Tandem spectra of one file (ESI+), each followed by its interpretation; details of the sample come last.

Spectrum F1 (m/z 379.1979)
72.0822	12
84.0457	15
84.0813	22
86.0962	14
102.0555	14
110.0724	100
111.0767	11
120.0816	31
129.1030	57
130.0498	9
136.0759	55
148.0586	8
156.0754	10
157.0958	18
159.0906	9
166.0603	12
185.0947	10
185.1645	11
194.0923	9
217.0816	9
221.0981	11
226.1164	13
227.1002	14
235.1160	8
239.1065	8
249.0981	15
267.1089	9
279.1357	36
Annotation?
Best ion formula, uncertain: C16H28N4NaO5+. This ion alone may not settle the call. (p = 0.67). It comes off at 160 s.
Peak formulas, by exact mass: 72.0822 C4H10N+; 84.0457 C4H6NO+; 84.0813 C5H10N+; 86.0962 C5H12N+; 102.0555 C4H8NO2+; 110.0724 C5H8N3+; 130.0498 C5H8NO3+; 136.0759 C8H10NO+; 185.1645 C10H21N2O+ loss of C6H7N2NaO4; 227.1002 C8H16N2NaO4+ loss of C8H12N2O; 235.1160 C9H16N4NaO2+ loss of C7H12O3; 279.1357 C14H19N2O4+ loss of C2H9N2NaO

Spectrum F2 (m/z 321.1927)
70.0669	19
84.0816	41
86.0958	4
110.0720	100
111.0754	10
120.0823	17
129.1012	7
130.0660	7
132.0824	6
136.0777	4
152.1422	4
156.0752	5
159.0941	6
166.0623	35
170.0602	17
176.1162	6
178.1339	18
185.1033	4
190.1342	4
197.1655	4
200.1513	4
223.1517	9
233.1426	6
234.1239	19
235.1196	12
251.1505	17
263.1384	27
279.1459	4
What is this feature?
By mass alone: 84.0816 C5H10N+, 70.0669 C4H8N+. Tentative formulas, best first: C16H25N4O3+, score 0.20. It comes off at 147 s.

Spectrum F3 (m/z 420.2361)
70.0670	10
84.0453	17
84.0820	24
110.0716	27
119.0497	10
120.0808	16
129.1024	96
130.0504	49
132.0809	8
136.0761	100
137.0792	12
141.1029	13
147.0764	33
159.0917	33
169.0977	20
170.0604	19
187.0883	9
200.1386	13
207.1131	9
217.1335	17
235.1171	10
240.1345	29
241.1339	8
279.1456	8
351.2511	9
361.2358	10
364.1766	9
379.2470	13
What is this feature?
By mass alone: 84.0820 C5H10N+, 84.0453 C4H6NO+, 70.0670 C4H8N+. It comes off at 145 s.

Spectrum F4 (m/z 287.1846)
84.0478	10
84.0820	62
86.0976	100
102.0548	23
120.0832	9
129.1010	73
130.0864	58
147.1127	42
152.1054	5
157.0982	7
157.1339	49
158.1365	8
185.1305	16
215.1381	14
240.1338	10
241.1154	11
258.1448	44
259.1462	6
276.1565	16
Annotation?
By mass alone: 86.0976 C5H12N+, 84.0820 C5H10N+. It comes off at 142 s.

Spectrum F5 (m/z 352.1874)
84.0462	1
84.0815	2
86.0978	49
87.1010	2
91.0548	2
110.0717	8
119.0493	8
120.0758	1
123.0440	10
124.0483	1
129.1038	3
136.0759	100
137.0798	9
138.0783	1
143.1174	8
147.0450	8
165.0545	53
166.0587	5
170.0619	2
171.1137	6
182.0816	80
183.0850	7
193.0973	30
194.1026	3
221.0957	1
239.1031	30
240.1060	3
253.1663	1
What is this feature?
Likely formula C17H25N3O5 ([M+H]+, ion C17H26N3O5+). Likely class: Polypeptides. A better scan would help confirm this. (p = 0.93). It comes off at 148 s.
Candidates for C17H25N3O5 [M+H]+, with the chance of each: Leu-Gly-Tyr, CC(C)CC(N)C(=O)NCC(=O)NC(Cc1ccc(O)cc1)C(=O)O 46%; Ile-Gly-Tyr, CCC(C)C(N)C(=O)NCC(=O)NC(Cc1ccc(O)cc1)C(=O)O 6%; Gly-Leu-Tyr, CC(C)CC(NC(=O)CN)C(=O)NC(Cc1ccc(O)cc1)C(=O)O 4%; something else 44%
Peak formulas, by exact mass: 86.0978 C5H12N+; 110.0717 C5H8N3+; 119.0493 C8H7O+; 123.0440 C7H7O2+; 136.0759 C8H10NO+; 143.1174 C7H15N2O+; 147.0450 C9H7O2+; 165.0545 C9H9O3+ loss of C8H17N3O2; 171.1137 C8H15N2O2+ loss of C9H11NO3; 182.0816 C9H12NO3+ loss of C8H14N2O2; 193.0973 C10H13N2O2+ loss of C7H13NO3; 239.1031 C11H15N2O4+ loss of C6H11NO

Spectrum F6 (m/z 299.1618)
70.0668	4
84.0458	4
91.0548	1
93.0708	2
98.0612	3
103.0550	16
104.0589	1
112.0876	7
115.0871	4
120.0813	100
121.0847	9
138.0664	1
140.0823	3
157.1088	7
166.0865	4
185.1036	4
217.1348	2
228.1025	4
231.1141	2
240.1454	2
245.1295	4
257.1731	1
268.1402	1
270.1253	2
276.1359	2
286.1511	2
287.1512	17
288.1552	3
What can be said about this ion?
Not annotated. It comes off at 159 s.

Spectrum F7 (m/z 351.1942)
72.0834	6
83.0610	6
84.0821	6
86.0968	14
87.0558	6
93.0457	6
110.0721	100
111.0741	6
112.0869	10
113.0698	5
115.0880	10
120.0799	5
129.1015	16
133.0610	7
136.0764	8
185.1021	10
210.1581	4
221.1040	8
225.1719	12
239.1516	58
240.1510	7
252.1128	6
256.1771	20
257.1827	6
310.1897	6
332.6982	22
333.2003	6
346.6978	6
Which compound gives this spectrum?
By mass alone: 115.0880 C5H11N2O+, 87.0558 C3H7N2O+, 86.0968 C5H12N+, 84.0821 C5H10N+, 83.0610 C4H7N2+. It comes off at 153 s.

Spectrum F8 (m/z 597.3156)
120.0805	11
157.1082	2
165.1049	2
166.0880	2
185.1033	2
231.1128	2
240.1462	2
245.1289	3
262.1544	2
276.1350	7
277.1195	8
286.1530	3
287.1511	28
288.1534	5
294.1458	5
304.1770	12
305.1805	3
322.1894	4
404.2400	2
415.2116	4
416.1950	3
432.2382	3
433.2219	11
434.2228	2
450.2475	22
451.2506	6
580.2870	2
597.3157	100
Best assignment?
Likely formula C29H40N8O6 ([M+H]+, ion C29H41N8O6+). Likely class: Polypeptides. A better scan would help confirm this. (p = 0.89). It comes off at 160 s.
Candidates for C29H40N8O6 [M+H]+, with the chance of each: N=C(N)NCCCC(NC(=O)C(N)Cc1ccccc1)C(=O)NC(CCC(N)=O)C(=O)NC(Cc1ccccc1)C(=O)O (in silico) 19%; something else 81%
Peak formulas, by exact mass: 157.1082 C6H13N4O+; 166.0880 C9H12NO2+; 185.1033 C7H13N4O2+; 276.1350 C14H18N3O3+; 580.2870 C29H38N7O6+ loss of NH3; 597.3157 precursor

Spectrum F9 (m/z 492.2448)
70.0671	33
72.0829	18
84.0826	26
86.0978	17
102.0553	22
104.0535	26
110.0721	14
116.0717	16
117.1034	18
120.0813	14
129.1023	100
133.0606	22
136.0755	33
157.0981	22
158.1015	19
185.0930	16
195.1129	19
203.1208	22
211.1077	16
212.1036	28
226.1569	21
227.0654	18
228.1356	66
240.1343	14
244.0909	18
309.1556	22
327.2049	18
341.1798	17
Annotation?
Likely formula C20H37N5O7S ([M+H]+, ion C20H38N5O7S+). A better scan would help confirm this. (p = 0.77). It comes off at 158 s.
Peak formulas, by exact mass: 70.0671 C4H8N+; 84.0826 C5H10N+; 86.0978 C5H12N+; 102.0553 C4H8NO2+; 104.0535 C4H10NS+; 110.0721 C5H8N3+; 116.0717 C5H10NO2+; 117.1034 C5H13N2O+; 133.0606 C4H9N2O3+; 136.0755 C8H10NO+; 157.0981 C7H13N2O2+; 158.1015 C8H16NS+; 185.0930 C8H13N2O3+; 195.1129 C10H15N2O2+; 203.1208 C9H19N2OS+; 211.1077 C10H15N2O3+; 212.1036 C9H14N3O3+; 228.1356 C10H18N3O3+; 240.1343 C11H18N3O3+

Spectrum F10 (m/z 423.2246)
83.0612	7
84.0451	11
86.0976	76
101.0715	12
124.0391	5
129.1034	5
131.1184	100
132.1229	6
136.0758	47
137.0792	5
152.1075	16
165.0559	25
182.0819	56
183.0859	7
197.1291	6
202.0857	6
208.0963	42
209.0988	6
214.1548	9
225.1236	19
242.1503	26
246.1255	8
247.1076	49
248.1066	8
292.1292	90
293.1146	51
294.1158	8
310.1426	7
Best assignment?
[M+H]+ of C20H30N4O6; a weak lead is Leu-Gln-Tyr, CC(C)CC(N)C(=O)NC(CCC(N)=O)C(=O)NC(Cc1ccc(O)cc1)C(=O)O or something close to it. Likely class: Polypeptides. (p = 0.52). It comes off at 152 s.
Candidates for C20H30N4O6 [M+H]+, with the chance of each: Leu-Gln-Tyr, CC(C)CC(N)C(=O)NC(CCC(N)=O)C(=O)NC(Cc1ccc(O)cc1)C(=O)O 41%; Ile-Gln-Tyr, CCC(C)C(N)C(=O)NC(CCC(N)=O)C(=O)NC(Cc1ccc(O)cc1)C(=O)O 16%; something else 43%
Peak formulas, by exact mass: 83.0612 C4H7N2+; 84.0451 C4H6NO+; 86.0976 C5H12N+; 101.0715 C4H9N2O+; 124.0391 C6H6NO2+; 131.1184 C6H15N2O+; 136.0758 C8H10NO+; 152.1075 C9H14NO+; 165.0559 C9H9O3+; 182.0819 C9H12NO3+; 197.1291 C10H17N2O2+; 202.0857 C12H12NO2+; 208.0963 C11H14NO3+; 214.1548 C10H20N3O2+; 225.1236 C11H17N2O3+ loss of C9H14N2O3; 242.1503 C11H20N3O3+ loss of C9H11NO3; 247.1076 C13H15N2O3+ loss of C7H16N2O3; 248.1066 C17H14NO+ loss of C3H17N3O5; 292.1292 C14H18N3O4+ loss of C6H13NO2

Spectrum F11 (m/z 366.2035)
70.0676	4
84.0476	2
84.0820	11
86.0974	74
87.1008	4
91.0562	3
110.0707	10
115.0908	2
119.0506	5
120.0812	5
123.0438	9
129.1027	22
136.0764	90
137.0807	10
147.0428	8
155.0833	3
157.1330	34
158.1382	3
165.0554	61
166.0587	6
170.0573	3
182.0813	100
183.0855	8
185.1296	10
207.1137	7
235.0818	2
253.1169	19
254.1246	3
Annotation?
Likely formula C18H27N3O5 ([M+H]+, ion C18H28N3O5+). Likely class: Polypeptides. A better scan would help confirm this. (p = 0.93). It comes off at 154 s.
Candidates for C18H27N3O5 [M+H]+, with the chance of each: Ile-Ala-Tyr, CCC(C)C(N)C(=O)NC(C)C(=O)NC(Cc1ccc(O)cc1)C(=O)O 6%; Leu-Ala-Tyr, CC(C)CC(N)C(=O)NC(C)C(=O)NC(Cc1ccc(O)cc1)C(=O)O 5%; something else 89%
Peak formulas, by exact mass: 84.0820 C5H10N+; 86.0974 C5H12N+; 110.0707 C5H8N3+; 119.0506 C8H7O+; 123.0438 C7H7O2+; 136.0764 C8H10NO+; 157.1330 C8H17N2O+; 165.0554 C9H9O3+; 182.0813 C9H12NO3+ loss of C9H16N2O2; 185.1296 C9H17N2O2+ loss of C9H11NO3; 207.1137 C11H15N2O2+ loss of C7H13NO3; 253.1169 C12H17N2O4+ loss of C6H11NO

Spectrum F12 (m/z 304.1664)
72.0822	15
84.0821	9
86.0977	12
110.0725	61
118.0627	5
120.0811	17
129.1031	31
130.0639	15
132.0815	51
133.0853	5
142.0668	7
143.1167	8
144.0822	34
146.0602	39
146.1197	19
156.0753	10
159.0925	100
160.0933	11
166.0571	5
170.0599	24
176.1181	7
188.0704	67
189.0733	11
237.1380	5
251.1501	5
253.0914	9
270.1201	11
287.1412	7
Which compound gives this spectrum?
[M+H]+ of C16H21N3O3; a weak lead is tryptophylvaline, CC(C)C(NC(=O)C(N)Cc1c[nH]c2ccccc12)C(=O)O or something close to it. Likely class: Carboxylic acids and derivatives. A better scan would help confirm this. (p = 0.67). It comes off at 157 s.
Candidates for C16H21N3O3 [M+H]+, with the chance of each: tryptophylvaline, CC(C)C(NC(=O)C(N)Cc1c[nH]c2ccccc12)C(=O)O 67%; something else 33%
Peak formulas, by exact mass: 72.0822 C4H10N+; 84.0821 C5H10N+; 86.0977 C5H12N+; 110.0725 C5H8N3+ loss of C11H14O3; 130.0639 C9H8N+ loss of C7H14N2O3; 132.0815 C9H10N+ loss of C7H12N2O3; 142.0668 C10H8N+ loss of C6H14N2O3; 143.1167 C7H15N2O+ loss of C9H7NO2; 144.0822 C10H10N+ loss of C6H12N2O3; 146.0602 C9H8NO+ loss of C7H14N2O2; 156.0753 C6H10N3O2+ loss of C10H12O; 159.0925 C10H11N2+ loss of C6H11NO3; 170.0599 C11H8NO+ loss of C5H14N2O2; 176.1181 C10H14N3+ loss of C6H8O3; 188.0704 C11H10NO2+ loss of C5H12N2O; 287.1412 C16H19N2O3+ loss of NH3

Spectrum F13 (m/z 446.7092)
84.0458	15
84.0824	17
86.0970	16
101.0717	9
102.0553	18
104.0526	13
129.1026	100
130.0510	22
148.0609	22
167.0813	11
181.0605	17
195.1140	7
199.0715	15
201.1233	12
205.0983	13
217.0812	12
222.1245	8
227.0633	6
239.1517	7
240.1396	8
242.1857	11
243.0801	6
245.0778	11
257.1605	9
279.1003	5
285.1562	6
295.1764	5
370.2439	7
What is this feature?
By mass alone: 102.0553 C4H8NO2+, 101.0717 C4H9N2O+, 86.0970 C5H12N+, 84.0824 C5H10N+, 84.0458 C4H6NO+. It comes off at 143 s.

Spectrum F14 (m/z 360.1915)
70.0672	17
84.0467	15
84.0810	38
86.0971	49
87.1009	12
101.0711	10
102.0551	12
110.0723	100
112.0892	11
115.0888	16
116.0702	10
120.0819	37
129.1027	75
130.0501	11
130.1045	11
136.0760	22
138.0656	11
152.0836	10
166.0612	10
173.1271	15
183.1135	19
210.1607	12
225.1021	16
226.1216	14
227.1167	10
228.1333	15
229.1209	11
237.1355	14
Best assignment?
By mass alone: 116.0702 C5H10NO2+, 102.0551 C4H8NO2+, 101.0711 C4H9N2O+, 86.0971 C5H12N+, 84.0810 C5H10N+, 70.0672 C4H8N+. Tentative formulas, best first: C19H26N3O4+, score 0.20. It comes off at 158 s.

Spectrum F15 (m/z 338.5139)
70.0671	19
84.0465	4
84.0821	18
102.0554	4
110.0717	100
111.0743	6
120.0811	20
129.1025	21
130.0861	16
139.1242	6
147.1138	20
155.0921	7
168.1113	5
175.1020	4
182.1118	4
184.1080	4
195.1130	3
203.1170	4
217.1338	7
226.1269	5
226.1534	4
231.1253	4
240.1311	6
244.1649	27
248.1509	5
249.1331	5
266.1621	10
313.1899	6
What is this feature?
By mass alone: 84.0821 C5H10N+, 70.0671 C4H8N+. It comes off at 151 s.

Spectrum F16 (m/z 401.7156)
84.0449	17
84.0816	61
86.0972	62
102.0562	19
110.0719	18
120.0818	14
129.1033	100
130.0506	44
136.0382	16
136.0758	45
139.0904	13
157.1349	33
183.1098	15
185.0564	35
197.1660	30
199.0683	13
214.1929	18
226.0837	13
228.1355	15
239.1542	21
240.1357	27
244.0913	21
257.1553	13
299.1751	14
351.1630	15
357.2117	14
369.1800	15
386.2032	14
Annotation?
By mass alone: 102.0562 C4H8NO2+, 86.0972 C5H12N+, 84.0816 C5H10N+. It comes off at 155 s.

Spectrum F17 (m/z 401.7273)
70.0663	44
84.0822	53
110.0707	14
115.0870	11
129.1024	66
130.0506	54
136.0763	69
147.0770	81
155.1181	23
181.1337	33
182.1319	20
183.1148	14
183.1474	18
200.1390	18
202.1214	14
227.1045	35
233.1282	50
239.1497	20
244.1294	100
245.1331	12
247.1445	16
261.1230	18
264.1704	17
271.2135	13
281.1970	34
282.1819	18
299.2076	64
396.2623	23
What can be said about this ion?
By mass alone: 115.0870 C5H11N2O+, 84.0822 C5H10N+, 70.0663 C4H8N+. It comes off at 148 s.

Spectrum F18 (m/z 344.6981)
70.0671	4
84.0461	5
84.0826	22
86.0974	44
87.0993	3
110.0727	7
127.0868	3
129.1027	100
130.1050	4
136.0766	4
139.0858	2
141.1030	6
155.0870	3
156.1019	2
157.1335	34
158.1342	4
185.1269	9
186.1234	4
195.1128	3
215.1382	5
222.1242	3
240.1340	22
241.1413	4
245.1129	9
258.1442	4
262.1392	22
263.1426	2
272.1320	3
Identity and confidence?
By mass alone: 86.0974 C5H12N+, 84.0826 C5H10N+. It comes off at 145 s.

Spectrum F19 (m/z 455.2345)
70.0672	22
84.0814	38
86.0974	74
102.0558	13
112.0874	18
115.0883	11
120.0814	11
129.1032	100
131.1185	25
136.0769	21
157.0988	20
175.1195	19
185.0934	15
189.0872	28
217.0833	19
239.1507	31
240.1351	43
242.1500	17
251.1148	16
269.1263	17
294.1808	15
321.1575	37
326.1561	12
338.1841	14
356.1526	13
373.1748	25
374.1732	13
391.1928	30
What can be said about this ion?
By mass alone: 115.0883 C5H11N2O+, 102.0558 C4H8NO2+, 86.0974 C5H12N+, 84.0814 C5H10N+. Tentative formulas, best first: C17H35N4O10+, score 0.09. It comes off at 156 s.

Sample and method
Sample origin: Mus musculus
Instrument: impact
Method: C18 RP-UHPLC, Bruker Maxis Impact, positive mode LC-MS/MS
Keywords: GNPS, Metabolomics, mus musculus
Repository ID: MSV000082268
